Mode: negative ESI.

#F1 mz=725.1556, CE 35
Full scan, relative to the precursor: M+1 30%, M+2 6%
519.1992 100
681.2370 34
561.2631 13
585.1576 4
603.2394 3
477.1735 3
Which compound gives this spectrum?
The ion is C31H33O20-. A better scan would help confirm this. tR 38.1 min.

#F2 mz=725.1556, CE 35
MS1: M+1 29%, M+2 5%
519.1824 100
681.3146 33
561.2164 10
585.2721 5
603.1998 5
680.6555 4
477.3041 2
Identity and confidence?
The ion is C31H33O20-. A better scan would help confirm this. tR 38.0 min.

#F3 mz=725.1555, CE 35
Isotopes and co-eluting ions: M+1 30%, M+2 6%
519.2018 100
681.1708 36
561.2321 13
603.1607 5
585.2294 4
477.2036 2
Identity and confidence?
Likely formula C31H34O20 ([M-H]-, ion C31H33O20-). A better scan would help confirm this. (p = 0.90). tR 38.1 min.

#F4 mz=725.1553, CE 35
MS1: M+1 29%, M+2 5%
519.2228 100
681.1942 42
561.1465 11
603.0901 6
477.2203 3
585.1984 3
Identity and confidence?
The ion is C31H33O20-. A better scan would help confirm this. Much of the strong signal is not assigned to this ion. tR 38.1 min.

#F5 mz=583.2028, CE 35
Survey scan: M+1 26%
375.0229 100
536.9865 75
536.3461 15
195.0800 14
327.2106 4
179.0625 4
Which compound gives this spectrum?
Ion formula probably C27H35O14-. A better scan would help confirm this. tR 38.1 min.

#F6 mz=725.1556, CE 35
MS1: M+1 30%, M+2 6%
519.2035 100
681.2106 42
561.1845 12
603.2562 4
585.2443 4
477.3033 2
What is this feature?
Likely formula C31H34O20 ([M-H]-, ion C31H33O20-). A better scan would help confirm this. (p = 0.90). tR 38.1 min.

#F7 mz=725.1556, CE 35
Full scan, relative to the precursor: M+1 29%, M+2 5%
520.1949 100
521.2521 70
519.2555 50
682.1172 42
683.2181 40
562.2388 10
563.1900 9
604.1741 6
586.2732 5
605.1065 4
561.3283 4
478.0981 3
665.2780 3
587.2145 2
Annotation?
The ion is C31H33O20-. A better scan would help confirm this. Much of the strong signal is not assigned to this ion. tR 38.0 min.

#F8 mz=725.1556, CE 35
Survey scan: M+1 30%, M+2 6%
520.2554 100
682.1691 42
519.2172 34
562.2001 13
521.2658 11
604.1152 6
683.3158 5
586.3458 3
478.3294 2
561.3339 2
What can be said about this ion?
The ion is C31H33O20-. A better scan would help confirm this. Much of the strong signal is not assigned to this ion. tR 38.1 min.

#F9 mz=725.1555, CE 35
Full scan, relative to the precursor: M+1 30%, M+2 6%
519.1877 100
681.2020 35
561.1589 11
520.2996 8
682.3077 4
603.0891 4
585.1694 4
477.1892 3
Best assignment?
The ion is C31H33O20-. A better scan would help confirm this. tR 38.1 min.

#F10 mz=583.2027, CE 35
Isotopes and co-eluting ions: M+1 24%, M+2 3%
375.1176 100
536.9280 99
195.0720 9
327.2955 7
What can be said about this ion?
Ion formula probably C27H35O14-. A better scan would help confirm this. tR 38.1 min.

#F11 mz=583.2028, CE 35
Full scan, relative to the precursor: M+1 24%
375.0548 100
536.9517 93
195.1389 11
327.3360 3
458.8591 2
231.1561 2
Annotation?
Ion formula probably C27H35O14-. A better scan would help confirm this. tR 38.0 min.

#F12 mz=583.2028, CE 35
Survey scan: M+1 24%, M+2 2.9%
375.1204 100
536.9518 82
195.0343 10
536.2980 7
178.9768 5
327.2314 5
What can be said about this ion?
Ion formula probably C27H35O14-. A better scan would help confirm this. Much of the strong signal is not assigned to this ion. tR 38.1 min.

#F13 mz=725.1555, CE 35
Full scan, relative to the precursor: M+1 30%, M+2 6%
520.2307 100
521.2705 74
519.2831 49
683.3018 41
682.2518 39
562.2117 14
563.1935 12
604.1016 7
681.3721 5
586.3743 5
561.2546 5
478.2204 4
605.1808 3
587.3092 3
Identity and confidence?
The ion is C31H33O20-. A better scan would help confirm this. Much of the strong signal is not assigned to this ion. tR 38.1 min.

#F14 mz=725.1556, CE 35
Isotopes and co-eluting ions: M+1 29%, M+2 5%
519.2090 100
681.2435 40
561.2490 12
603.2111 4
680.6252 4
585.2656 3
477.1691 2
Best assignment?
The ion is C31H33O20-. A better scan would help confirm this. Much of the strong signal is not assigned to this ion. tR 38.0 min.

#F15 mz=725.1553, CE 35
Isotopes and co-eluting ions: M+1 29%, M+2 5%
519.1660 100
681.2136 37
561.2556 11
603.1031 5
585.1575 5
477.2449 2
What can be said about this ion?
Likely formula C31H34O20 ([M-H]-, ion C31H33O20-). A better scan would help confirm this. (p = 0.90). tR 38.1 min.

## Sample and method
Listed for the study as a whole: Petroselinum crispum, blank sample
MS platform: LTQ-FT (Thermo Fisher Scientific)
This injection: treatment: cultivation shelf grown; cultivar: Paramount; tissue: shoot
Project: LC-MS analysis of parsley
